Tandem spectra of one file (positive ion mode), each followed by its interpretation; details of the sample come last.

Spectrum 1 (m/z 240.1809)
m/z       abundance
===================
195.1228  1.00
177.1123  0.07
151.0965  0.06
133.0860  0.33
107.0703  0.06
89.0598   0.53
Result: Likely 3,6,9,12-Tetraoxatetradecan-1-ol, CCOCCOCCOCCOCCO (C10H22O5, [M+NH4]+). tR 113 s.
Structure candidates for C10H22O5 [M+NH4]+, most likely first: 3,6,9,12-Tetraoxatetradecan-1-ol, CCOCCOCCOCCOCCO 0.73 | other 0.27
Assigned peaks: 195.1228 = C8H19O5+ (C2H7N lost) | 177.1123 = C8H17O4+ (C2H9NO lost) | 151.0965 = C6H15O4+ (piece *OCCOCCOCCO) | 107.0703 = C4H11O3+ (piece *OCCOCCO) | 89.0598 = C4H9O2+ (C6H17NO3 lost)

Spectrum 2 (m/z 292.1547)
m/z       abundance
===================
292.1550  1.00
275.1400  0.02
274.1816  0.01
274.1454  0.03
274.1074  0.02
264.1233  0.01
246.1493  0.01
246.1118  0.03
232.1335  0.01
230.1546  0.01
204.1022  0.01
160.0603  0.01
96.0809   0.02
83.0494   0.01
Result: Ion formula C16H22NO4+; adduct and structure open. tR 157 s.
Structure candidates for C16H21NO4 [M+H]+, most likely first: O=C1CC2CC3C(=O)C4(O)N5CCCC13C4(C2)C(O)CC5 0.08 | O=C1C=C2C(O)(CCCN3CCC4=CCC(O)CC423)CO1 0.06 | other 0.86
Assigned peaks: 292.1550 = precursor | 264.1233 = C14H18NO4+ (C2H4 lost) | 246.1493 = C15H20NO2+ (CH2O2 lost) | 246.1118 = C14H16NO3+ (C2H6O lost) | 232.1335 = C14H18NO2+ (C2H4O2 lost) | 230.1546 = C15H20NO+ (CH2O3 lost) | 204.1022 = C12H14NO2+ (C4H8O2 lost) | 160.0603 = C6H10NO4+ (C10H12 lost) | 96.0809 = C6H10N+ (C10H12O4 lost) | 83.0494 = C5H7O+

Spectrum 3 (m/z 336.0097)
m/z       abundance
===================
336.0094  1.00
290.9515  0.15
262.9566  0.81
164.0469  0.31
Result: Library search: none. Ranked ion formulas (unconfirmed): C8H12NNaO10P+ (92% of fragment height); C15H11ClNO4S+ (92% of fragment height). Neutral losses: C2H7N to 290.9515. tR 168 s.

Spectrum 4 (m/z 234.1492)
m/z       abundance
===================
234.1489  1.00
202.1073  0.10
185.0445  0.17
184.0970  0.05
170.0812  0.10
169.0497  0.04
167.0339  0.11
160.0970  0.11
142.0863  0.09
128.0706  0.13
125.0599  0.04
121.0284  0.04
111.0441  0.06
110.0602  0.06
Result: Ion formula C14H20NO2+; adduct and structure open. A better scan would help confirm this. tR 122 s.

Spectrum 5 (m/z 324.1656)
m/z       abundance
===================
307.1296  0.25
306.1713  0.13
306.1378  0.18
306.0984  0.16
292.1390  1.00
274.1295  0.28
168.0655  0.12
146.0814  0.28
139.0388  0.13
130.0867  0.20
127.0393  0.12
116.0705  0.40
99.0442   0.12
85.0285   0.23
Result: Tentative composition C13H26NO8+. tR 124 s.
Assigned peaks: 292.1390 = C12H22NO7+ (CH4O lost) | 274.1295 = C12H20NO6+ (CH6O2 lost) | 168.0655 = C8H10NO3+ (C5H16O5 lost) | 146.0814 = C6H12NO3+ (C7H14O5 lost) | 139.0388 = C7H7O3+ (C6H19NO5 lost) | 130.0867 = C6H12NO2+ (C7H14O6 lost) | 127.0393 = C6H7O3+ (C7H19NO5 lost) | 116.0705 = C5H10NO2+ | 99.0442 = C5H7O2+ | 85.0285 = C4H5O2+

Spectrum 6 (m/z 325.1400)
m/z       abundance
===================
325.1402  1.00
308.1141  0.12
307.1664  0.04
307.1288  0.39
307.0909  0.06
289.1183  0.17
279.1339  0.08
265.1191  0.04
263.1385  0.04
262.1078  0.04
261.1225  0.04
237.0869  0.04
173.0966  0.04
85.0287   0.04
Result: C15H21N2O6+; most likely C15H20N2O6 as [M+H]+. No structure assigned. tR 126 s.
Assigned peaks: 325.1402 = precursor | 307.1288 = C15H19N2O5+ (H2O lost) | 289.1183 = C15H17N2O4+ (2 H2O lost) | 279.1339 = C14H19N2O4+ (CH2O2 lost) | 265.1191 = C13H17N2O4+ (C2H4O2 lost) | 263.1385 = C14H19N2O3+ (CH2O3 lost) | 262.1078 = C14H16NO4+ (CH5NO2 lost) | 237.0869 = C11H13N2O4+ (C4H8O2 lost) | 173.0966 = C12H13O+ (C3H8N2O5 lost) | 85.0287 = C4H5O2+

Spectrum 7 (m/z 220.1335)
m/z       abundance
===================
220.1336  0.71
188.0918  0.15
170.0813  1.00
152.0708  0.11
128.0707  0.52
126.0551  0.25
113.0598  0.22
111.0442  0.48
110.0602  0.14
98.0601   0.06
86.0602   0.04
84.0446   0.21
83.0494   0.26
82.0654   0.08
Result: C13H18NO2+; most likely C13H17NO2 as [M+H]+. No structure assigned. tR 113 s.
Assigned peaks: 220.1336 = precursor | 152.0708 = C8H10NO2+ (C5H8 lost) | 128.0707 = C6H10NO2+ (C7H8 lost) | 126.0551 = C6H8NO2+ (C7H10 lost) | 113.0598 = C6H9O2+ (C7H9N lost) | 111.0442 = C6H7O2+ (C7H11N lost) | 110.0602 = C6H8NO+ (C7H10O lost) | 98.0601 = C5H8NO+ (C8H10O lost) | 86.0602 = C4H8NO+ (C9H10O lost) | 84.0446 = C4H6NO+ (C9H12O lost) | 83.0494 = C5H7O+ (C8H11NO lost) | 82.0654 = C5H8N+ (C8H10O2 lost)

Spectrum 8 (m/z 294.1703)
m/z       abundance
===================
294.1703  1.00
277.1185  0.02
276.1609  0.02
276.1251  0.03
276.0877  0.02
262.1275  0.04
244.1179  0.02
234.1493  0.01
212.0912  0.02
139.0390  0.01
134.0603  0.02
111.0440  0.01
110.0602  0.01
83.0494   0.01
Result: Tentative composition C16H24NO4+. tR 144 s.
Assigned peaks: 294.1703 = precursor | 234.1493 = C14H20NO2+ (C2H4O2 lost) | 212.0912 = C10H14NO4+ (C6H10 lost) | 139.0390 = C7H7O3+ (C9H17NO lost) | 134.0603 = C8H8NO+ (C8H16O3 lost) | 111.0440 = C6H7O2+ (C10H17NO2 lost) | 110.0602 = C6H8NO+ (C10H16O3 lost) | 83.0494 = C5H7O+

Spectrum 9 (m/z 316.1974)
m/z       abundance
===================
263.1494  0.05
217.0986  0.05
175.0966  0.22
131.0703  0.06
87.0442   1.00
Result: Tentative composition C12H30NO8+. tR 158 s.
Assigned peaks: 263.1494 = C12H23O6+ (2 H2O + NH3 lost) | 131.0703 = C6H11O3+ (C6H19NO5 lost) | 87.0442 = C4H7O2+

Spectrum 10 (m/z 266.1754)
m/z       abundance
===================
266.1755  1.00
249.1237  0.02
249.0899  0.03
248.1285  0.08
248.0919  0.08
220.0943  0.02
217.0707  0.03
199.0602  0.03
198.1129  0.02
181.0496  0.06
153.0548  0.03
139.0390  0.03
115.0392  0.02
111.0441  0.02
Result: Ion formula C15H24NO3+; adduct and structure open. A better scan would help confirm this. tR 154 s.

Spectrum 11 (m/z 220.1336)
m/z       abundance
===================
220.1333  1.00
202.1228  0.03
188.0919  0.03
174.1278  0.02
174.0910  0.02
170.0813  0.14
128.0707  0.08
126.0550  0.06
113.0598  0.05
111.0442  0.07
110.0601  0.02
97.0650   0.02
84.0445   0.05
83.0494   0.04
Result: C13H18NO2+; most likely C13H17NO2 as [M+H]+. No structure assigned. tR 119 s.
Assigned peaks: 220.1333 = precursor | 202.1228 = C13H16NO+ (H2O lost) | 174.1278 = C12H16N+ (CH2O2 lost) | 174.0910 = C11H12NO+ (C2H6O lost) | 128.0707 = C6H10NO2+ (C7H8 lost) | 126.0550 = C6H8NO2+ (C7H10 lost) | 113.0598 = C6H9O2+ (C7H9N lost) | 111.0442 = C6H7O2+ (C7H11N lost) | 110.0601 = C6H8NO+ (C7H10O lost) | 97.0650 = C6H9O+ (C7H9NO lost) | 84.0445 = C4H6NO+ (C9H12O lost) | 83.0494 = C5H7O+ (C8H11NO lost)

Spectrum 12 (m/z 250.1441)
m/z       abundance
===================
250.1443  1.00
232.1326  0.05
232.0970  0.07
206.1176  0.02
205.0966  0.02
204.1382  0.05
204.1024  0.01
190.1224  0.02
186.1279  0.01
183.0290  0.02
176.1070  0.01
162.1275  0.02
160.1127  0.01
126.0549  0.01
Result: Ion formula C14H20NO3+; adduct and structure open. tR 134 s.
Assigned peaks: 250.1443 = precursor | 232.1326 = C14H18NO2+ (H2O lost) | 206.1176 = C12H16NO2+ (C2H4O lost) | 204.1382 = C13H18NO+ (CH2O2 lost) | 204.1024 = C12H14NO2+ (C2H6O lost) | 190.1224 = C12H16NO+ (C2H4O2 lost) | 186.1279 = C13H16N+ (CH2O2 + H2O lost) | 176.1070 = C11H14NO+ (C3H6O2 lost) | 162.1275 = C11H16N+ (C3H4O3 lost) | 160.1127 = C11H14N+ (C3H6O3 lost) | 126.0549 = C6H8NO2+ (C8H12O lost)

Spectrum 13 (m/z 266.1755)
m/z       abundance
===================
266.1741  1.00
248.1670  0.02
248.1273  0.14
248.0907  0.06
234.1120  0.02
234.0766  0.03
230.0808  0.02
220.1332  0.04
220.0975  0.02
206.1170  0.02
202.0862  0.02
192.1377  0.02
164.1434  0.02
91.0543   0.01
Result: Tentative composition C15H24NO3+. tR 161 s.

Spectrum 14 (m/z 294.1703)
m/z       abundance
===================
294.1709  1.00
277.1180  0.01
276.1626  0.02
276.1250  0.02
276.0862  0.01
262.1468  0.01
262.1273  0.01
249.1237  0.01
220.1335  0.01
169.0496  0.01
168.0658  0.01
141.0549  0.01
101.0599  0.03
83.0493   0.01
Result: Tentative composition C16H24NO4+. tR 137 s.
Assigned peaks: 294.1709 = precursor | 220.1335 = C13H18NO2+ (C3H6O2 lost) | 169.0496 = C8H9O4+ (C8H15N lost) | 168.0658 = C8H10NO3+ (C8H14O lost) | 141.0549 = C7H9O3+ (C9H15NO lost) | 101.0599 = C5H9O2+ (C11H15NO2 lost) | 83.0493 = C5H7O+

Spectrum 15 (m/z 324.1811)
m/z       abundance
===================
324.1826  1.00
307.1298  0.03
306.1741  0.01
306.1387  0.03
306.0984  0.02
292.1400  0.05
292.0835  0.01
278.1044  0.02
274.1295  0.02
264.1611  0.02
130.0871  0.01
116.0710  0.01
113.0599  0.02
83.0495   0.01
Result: Tentative composition C17H26NO5+. A better scan would help confirm this. tR 130 s.

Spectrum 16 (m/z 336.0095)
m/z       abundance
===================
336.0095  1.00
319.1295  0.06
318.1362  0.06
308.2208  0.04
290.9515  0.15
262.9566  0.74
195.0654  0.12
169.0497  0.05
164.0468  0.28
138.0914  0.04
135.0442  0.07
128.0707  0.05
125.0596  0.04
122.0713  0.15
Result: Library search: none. Ranked ion formulas (unconfirmed): C8H12NNaO10P+ (61% of fragment height). Neutral losses: C2H7N to 290.9515. Small ions: 128.0707 C6H10NO2+, 125.0596 C7H9O2+, 122.0713 C6H8N3+. tR 174 s.

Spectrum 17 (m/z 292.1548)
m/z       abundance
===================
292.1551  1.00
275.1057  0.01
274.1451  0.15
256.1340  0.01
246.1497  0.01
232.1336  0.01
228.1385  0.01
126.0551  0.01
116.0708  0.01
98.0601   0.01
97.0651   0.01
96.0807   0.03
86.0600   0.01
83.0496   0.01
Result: C16H22NO4+; most likely C16H21NO4 as [M+H]+. No structure assigned. tR 119 s.

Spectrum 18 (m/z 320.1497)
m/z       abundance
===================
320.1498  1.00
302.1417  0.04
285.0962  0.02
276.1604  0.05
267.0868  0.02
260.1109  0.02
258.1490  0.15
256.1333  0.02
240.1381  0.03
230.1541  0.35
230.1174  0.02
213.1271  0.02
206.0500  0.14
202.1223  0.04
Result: C17H22NO5+; most likely C17H21NO5 as [M+H]+. No structure assigned. tR 147 s.
Assigned peaks: 320.1498 = precursor | 276.1604 = C16H22NO3+ (CO2 lost) | 258.1490 = C16H20NO2+ (CH2O3 lost) | 256.1333 = C16H18NO2+ (CH2O2 + H2O lost) | 240.1381 = C16H18NO+ (CH4O4 lost) | 230.1541 = C15H20NO+ (C2H2O4 lost) | 230.1174 = C14H16NO2+ (C3H6O3 lost) | 213.1271 = C15H17O+ (C2H5NO4 lost) | 202.1223 = C13H16NO+ (C4H6O4 lost)

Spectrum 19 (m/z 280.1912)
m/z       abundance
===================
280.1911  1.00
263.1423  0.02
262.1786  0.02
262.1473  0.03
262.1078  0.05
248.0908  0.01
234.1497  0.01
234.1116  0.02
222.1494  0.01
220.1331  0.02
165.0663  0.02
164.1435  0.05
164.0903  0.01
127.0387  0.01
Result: Tentative composition C16H26NO3+. A better scan would help confirm this. tR 166 s.

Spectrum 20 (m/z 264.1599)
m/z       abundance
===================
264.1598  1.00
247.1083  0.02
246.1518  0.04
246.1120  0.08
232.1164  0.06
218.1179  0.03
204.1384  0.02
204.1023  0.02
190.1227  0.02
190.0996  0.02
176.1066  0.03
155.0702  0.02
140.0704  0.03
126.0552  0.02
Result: Tentative composition C15H22NO3+. tR 165 s.
Assigned peaks: 264.1598 = precursor | 218.1179 = C13H16NO2+ (C2H6O lost) | 204.1384 = C13H18NO+ (C2H4O2 lost) | 204.1023 = C12H14NO2+ (C3H8O lost) | 190.1227 = C12H16NO+ (C3H6O2 lost) | 190.0996 = C12H14O2+• | 176.1066 = C11H14NO+ (C4H8O2 lost) | 155.0702 = C8H11O3+ (C7H11N lost) | 140.0704 = C7H10NO2+ (C8H12O lost) | 126.0552 = C6H8NO2+ (C9H14O lost)

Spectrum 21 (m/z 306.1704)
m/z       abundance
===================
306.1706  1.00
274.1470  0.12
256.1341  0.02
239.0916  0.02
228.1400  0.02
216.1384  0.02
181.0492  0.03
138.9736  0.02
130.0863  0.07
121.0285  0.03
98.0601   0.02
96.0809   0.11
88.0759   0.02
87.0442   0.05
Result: Ion formula C17H24NO4+; adduct and structure open. tR 116 s.
Assigned peaks: 306.1706 = precursor | 256.1341 = C16H18NO2+ (CH6O2 lost) | 216.1384 = C14H18NO+ (C3H6O3 lost) | 181.0492 = C9H9O4+ (C8H15N lost) | 130.0863 = C6H12NO2+ (C11H12O2 lost) | 121.0285 = C7H5O2+ (C10H19NO2 lost) | 98.0601 = C5H8NO+ | 96.0809 = C6H10N+ | 88.0759 = C4H10NO+ | 87.0442 = C4H7O2+

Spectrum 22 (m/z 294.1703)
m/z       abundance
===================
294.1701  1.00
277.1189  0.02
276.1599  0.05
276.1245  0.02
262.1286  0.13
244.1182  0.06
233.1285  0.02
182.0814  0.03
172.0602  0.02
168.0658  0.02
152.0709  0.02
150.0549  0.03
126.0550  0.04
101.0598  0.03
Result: Tentative composition C16H24NO4+. tR 158 s.
Assigned peaks: 294.1701 = precursor | 276.1599 = C16H22NO3+ (H2O lost) | 182.0814 = C9H12NO3+ (C7H12O lost) | 172.0602 = C7H10NO4+ (C9H14 lost) | 168.0658 = C8H10NO3+ (C8H14O lost) | 152.0709 = C8H10NO2+ (C8H14O2 lost) | 150.0549 = C8H8NO2+ (C8H16O2 lost) | 126.0550 = C6H8NO2+ (C10H16O2 lost) | 101.0598 = C5H9O2+ (C11H15NO2 lost)

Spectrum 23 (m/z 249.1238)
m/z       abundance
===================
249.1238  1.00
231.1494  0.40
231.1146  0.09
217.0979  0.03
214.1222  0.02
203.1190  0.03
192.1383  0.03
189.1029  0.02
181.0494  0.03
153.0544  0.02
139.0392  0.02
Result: Ion formula C13H17N2O3+; adduct and structure open. tR 156 s.

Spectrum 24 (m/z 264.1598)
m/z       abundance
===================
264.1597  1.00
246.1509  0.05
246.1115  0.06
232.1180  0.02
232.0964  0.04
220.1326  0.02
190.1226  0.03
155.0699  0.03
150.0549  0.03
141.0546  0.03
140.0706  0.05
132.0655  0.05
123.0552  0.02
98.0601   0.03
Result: C15H22NO3+; most likely C15H21NO3 as [M+H]+. No structure assigned. A better scan would help confirm this. tR 172 s.
Assigned peaks: 264.1597 = precursor | 220.1326 = C13H18NO2+ (C2H4O lost) | 190.1226 = C12H16NO+ (C3H6O2 lost) | 155.0699 = C8H11O3+ (C7H11N lost) | 150.0549 = C8H8NO2+ (C7H14O lost) | 141.0546 = C7H9O3+ (C8H13N lost) | 140.0706 = C7H10NO2+ (C8H12O lost) | 132.0655 = C5H10NO3+ (C10H12 lost) | 98.0601 = C5H8NO+ (C10H14O2 lost)

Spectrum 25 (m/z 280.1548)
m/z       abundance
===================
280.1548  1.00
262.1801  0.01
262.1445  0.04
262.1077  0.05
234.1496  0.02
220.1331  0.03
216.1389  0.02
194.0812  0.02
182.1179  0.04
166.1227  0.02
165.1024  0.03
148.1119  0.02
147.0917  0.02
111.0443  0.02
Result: Ion formula C15H22NO4+; adduct and structure open. tR 126 s.
Assigned peaks: 280.1548 = precursor | 262.1445 = C15H20NO3+ (H2O lost) | 234.1496 = C14H20NO2+ (CH2O2 lost) | 220.1331 = C13H18NO2+ (C2H4O2 lost) | 216.1389 = C14H18NO+ (CH2O2 + H2O lost) | 194.0812 = C10H12NO3+ (C5H10O lost) | 182.1179 = C10H16NO2+ (C5H6O2 lost) | 166.1227 = C10H16NO+ (C5H6O3 lost) | 148.1119 = C10H14N+ (C5H8O4 lost) | 111.0443 = C6H7O2+ (C9H15NO2 lost)

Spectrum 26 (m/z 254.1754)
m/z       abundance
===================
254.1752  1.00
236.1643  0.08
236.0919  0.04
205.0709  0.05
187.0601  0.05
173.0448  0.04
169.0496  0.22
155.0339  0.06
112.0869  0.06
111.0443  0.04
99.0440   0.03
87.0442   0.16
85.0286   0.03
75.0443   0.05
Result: Tentative composition C14H24NO3+. A better scan would help confirm this. tR 138 s.

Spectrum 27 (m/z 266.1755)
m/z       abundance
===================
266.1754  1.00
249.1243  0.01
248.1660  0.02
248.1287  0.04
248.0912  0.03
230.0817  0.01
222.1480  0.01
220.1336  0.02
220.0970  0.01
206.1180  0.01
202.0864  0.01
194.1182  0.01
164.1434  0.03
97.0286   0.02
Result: Tentative composition C15H24NO3+. tR 124 s.
Assigned peaks: 266.1754 = precursor | 222.1480 = C13H20NO2+ (C2H4O lost) | 220.1336 = C13H18NO2+ (C2H6O lost) | 206.1180 = C12H16NO2+ (C3H8O lost) | 194.1182 = C11H16NO2+ (C4H8O lost) | 164.1434 = C11H18N+ (C4H6O3 lost) | 97.0286 = C5H5O2+ (C10H19NO lost)

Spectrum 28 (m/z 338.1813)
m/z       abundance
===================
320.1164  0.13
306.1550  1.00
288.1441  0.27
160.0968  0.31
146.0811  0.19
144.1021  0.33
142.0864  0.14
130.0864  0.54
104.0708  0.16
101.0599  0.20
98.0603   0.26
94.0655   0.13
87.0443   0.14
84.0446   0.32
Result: C14H28NO8+; most likely C14H27NO8 as [M+H]+. No structure assigned. tR 124 s.
Assigned peaks: 306.1550 = C13H24NO7+ (CH4O lost) | 288.1441 = C13H22NO6+ (CH6O2 lost) | 160.0968 = C7H14NO3+ (C7H14O5 lost) | 146.0811 = C6H12NO3+ (C8H16O5 lost) | 144.1021 = C7H14NO2+ (C7H14O6 lost) | 142.0864 = C7H12NO2+ (C7H16O6 lost) | 130.0864 = C6H12NO2+ | 104.0708 = C4H10NO2+ | 101.0599 = C5H9O2+ | 98.0603 = C5H8NO+ | 94.0655 = C6H8N+ | 87.0443 = C4H7O2+ | 84.0446 = C4H6NO+

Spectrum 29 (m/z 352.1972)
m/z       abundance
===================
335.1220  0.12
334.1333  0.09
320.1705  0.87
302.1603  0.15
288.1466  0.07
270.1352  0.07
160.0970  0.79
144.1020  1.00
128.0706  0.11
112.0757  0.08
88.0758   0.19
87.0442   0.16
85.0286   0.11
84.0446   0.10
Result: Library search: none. Ranked ion formulas (unconfirmed): C15H30NO8+ (85% of fragment height). If C15H30NO8+: assigned ions: 320.1705 C14H26NO7+, 302.1603 C14H24NO6+, 160.0970 C7H14NO3+, 87.0442 C4H7O2+, 85.0286 C4H5O2+. Neutral losses: CH4O to 320.1705. tR 158 s.

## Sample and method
Source given for the study: environmental samples
Instrument: Q Exactive
Preparation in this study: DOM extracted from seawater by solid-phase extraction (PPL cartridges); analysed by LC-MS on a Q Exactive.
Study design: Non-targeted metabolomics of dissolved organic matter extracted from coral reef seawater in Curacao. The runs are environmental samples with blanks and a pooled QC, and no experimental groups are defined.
Method: Q Exactive LC-MS
Extract: solid-phase extraction (PPL)
Setting: coral reef
Material: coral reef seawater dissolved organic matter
Dataset: DOM - Curacao Coral Reef
